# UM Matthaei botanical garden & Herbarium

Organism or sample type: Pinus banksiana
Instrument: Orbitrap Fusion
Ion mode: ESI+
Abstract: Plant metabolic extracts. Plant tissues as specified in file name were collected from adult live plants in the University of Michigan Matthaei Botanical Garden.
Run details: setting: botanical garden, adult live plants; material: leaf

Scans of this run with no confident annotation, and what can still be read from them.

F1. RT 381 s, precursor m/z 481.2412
strong (>30%): 481.2415 [C25H37O9+ (precursor)] 315.1227 137.0599 [C8H9O2+]
medium (5-30%): 297.1124 285.1123 265.0863
weak (<5%): 309.1112 161.0596 [C10H9O2+]
Annotation?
Tentative composition C25H37O9+. A better scan would help confirm this. (p = 0.70)

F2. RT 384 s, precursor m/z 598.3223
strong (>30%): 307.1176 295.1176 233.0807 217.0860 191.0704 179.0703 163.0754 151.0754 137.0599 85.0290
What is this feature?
Candidate ion formulas, none certain: C30H48NO11+, score 0.70. The first would be C30H44O11 as [M+NH4]+. Assuming C30H48NO11+: fragments: 307.1176 C16H19O6+, 295.1176 C15H19O6+, 233.0807 C13H13O4+, 217.0860 C13H13O3+, 191.0704 C11H11O3+, 179.0703 C10H11O3+, 163.0754 C10H11O2+, 151.0754 C9H11O2+, 137.0599 C8H9O2+, 85.0290 C4H5O2+. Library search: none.

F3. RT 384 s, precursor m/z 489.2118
strong (>30%): 179.0705 [C10H11O3+] 137.0598 [C8H9O2+]
medium (5-30%): 275.1276 [C16H19O4+] 249.1122 [C14H17O4+] 165.0910 [C10H13O2+] 163.0756 [C10H11O2+] 151.0755 [C9H11O2+] 133.0650 [C9H9O+] 111.0444 [C6H7O2+] 83.0497 [C5H7O+]
What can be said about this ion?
Tentative composition C26H33O9+. (p = 0.81)

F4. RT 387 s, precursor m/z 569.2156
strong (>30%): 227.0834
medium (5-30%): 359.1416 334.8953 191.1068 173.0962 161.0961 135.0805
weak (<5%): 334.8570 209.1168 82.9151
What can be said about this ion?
Low-mass fragments fit 135.0805 C9H11O+. Candidate ion formulas, none certain: C32H34NaO8+, score 0.17. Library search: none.

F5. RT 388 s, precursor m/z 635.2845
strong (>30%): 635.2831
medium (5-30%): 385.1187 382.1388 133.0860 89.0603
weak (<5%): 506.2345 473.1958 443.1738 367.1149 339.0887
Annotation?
Low-mass fragments fit 133.0860 C6H13O3+, 89.0603 C4H9O2+. Possible markers: 133.0860 (polyethylene glycol unit), 89.0603 (polyethylene glycol unit). Formula: undetermined. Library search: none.

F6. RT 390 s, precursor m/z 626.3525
strong (>30%): 331.1543 [C19H23O5+] 307.1181 [C16H19O6+] 295.1176 [C15H19O6+] 233.0811 [C13H13O4+] 217.0859 [C13H13O3+] 207.1017 [C12H15O3+] 191.0704 [C11H11O3+] 163.0755 [C10H11O2+] 137.0598 [C8H9O2+] 85.0290 [C4H5O2+]
Which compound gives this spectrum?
Ion C32H52NO11+, likely [M+NH4]+ of C32H48O11; structure open. (p = 0.78)

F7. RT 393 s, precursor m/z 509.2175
strong (>30%): 311.1285 [C19H19O4+] 297.1118 [C18H17O4+] 207.1021 [C12H15O3+] 195.1016 [C11H15O3+] 189.0911 [C12H13O2+] 175.0756 [C11H11O2+] 161.0596 [C10H9O2+] 151.0754 [C9H11O2+] 137.0598 [C8H9O2+]
medium (5-30%): 337.1420 [C21H21O4+]
Annotation?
Ion C29H33O8+, likely [M+H]+ of C29H32O8; structure open. (p = 0.85)

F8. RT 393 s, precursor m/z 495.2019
strong (>30%): 323.1275 [C20H19O4+] 297.1122 [C18H17O4+] 151.0755 [C9H11O2+] 137.0598 [C8H9O2+]
medium (5-30%): 353.1387 [C21H21O5+] 341.1391 [C20H21O5+] 285.1129 [C17H17O4+] 175.0755 [C11H11O2+] 163.0752 [C10H11O2+] 161.0600 [C10H9O2+]
Best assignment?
Tentative composition C28H31O8+. (p = 0.78)

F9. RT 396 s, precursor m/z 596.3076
strong (>30%): 327.1589 [C20H23O4+] 295.1330 [C19H19O3+] 163.0754 [C10H11O2+] 137.0598 [C8H9O2+] 133.0649 [C9H9O+]
medium (5-30%): 345.1687 [C20H25O5+] 219.1017 [C13H15O3+] 203.1071 [C13H15O2+] 193.1219 [C12H17O2+] 151.0761 [C9H11O2+]
What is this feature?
Ion C30H46NO11+, likely [M+NH4]+ of C30H42O11; structure open. Likely class: Lignan glycosides. (p = 0.86)

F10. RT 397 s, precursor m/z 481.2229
strong (>30%): 341.1747 [C21H25O4+] 329.1750 [C20H25O4+] 299.0912 [C17H15O5+] 193.0861 [C11H13O3+] 191.1432 [C13H19O+] 165.0547 [C9H9O3+] 133.1014 [C10H13+]
medium (5-30%): 137.0963 [C9H13O+] 123.0445 [C7H7O2+] 107.0860 [C8H11+]
Which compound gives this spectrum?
Ion C28H33O7+, likely [M+H]+ of C28H32O7; structure open. (p = 0.81)

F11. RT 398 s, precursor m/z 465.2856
strong (>30%): 465.2863 [C26H41O7+ (precursor)] 303.2320 [C20H31O2+] 285.2214 [C20H29O+]
medium (5-30%): 267.2108 [C20H27+] 229.1590 [C16H21O+] 163.1115 [C11H15O+] 145.0496 [C6H9O4+] 127.0389 [C6H7O3+] 123.1171 [C9H15+] 85.0290 [C4H5O2+]
Identity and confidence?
Tentative composition C26H41O7+. Likely class: Prenol lipids. (p = 0.69).
Chance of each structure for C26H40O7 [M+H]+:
C=CC1(C)CCC2=C(C1)C(=O)CC1C2(C)CCC(OC2OC(CO)C(O)C(O)C2O)C1(C)C (in silico), p=0.14
not listed, p=0.86

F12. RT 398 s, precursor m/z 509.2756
strong (>30%): 347.2219 [C21H31O4+] 273.1487 [C17H21O3+] 227.1431 [C16H19O+]
medium (5-30%): 329.2110 [C21H29O3+] 301.2162 [C20H29O2+] 291.1591 [C17H23O4+] 290.1520 245.1539 [C16H21O2+]
weak (<5%): 171.0804 85.0291 [C4H5O2+]
What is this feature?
Tentative composition C27H41O9+. (p = 0.81)

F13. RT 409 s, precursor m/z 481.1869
strong (>30%): 137.0598 [C8H9O2+]
medium (5-30%): 421.1647 [C25H25O6+ loss of C2H4O2] 343.1180 [C19H19O6+] 297.1126 [C18H17O4+] 285.1123 [C17H17O4+] 265.0854 [C17H13O3+]
weak (<5%): 433.1653 334.9126 203.0705 191.0699 [C11H11O3+]
What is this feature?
Tentative composition C27H29O8+. (p = 0.86)

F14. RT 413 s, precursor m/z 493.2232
strong (>30%): 151.0757 [C9H11O2+] 137.0598 [C8H9O2+]
medium (5-30%): 373.1269 [C20H21O7+] 325.1438 [C20H21O4+] 287.1278 [C17H19O4+] 285.1118 [C17H17O4+] 255.1004 227.1072 [C15H15O2+] 205.0858 [C12H13O3+] 163.0758 [C10H11O2+]
What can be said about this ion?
Tentative composition C29H33O7+. (p = 0.81)

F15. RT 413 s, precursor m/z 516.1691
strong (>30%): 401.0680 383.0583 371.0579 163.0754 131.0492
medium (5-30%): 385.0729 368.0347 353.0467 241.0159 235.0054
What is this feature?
Candidate ion formulas, none certain: C26H30NO8S+, score 0.56. Assuming C26H30NO8S+: peaks explained: 401.0680 C20H17O7S+, 385.0729 C20H17O6S+, 383.0583 C20H15O6S+, 371.0579 C19H15O6S+, 353.0467 C19H13O5S+, 235.0054 C11H7O4S+, 163.0754 C10H11O2+, 131.0492 C9H7O+. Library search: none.
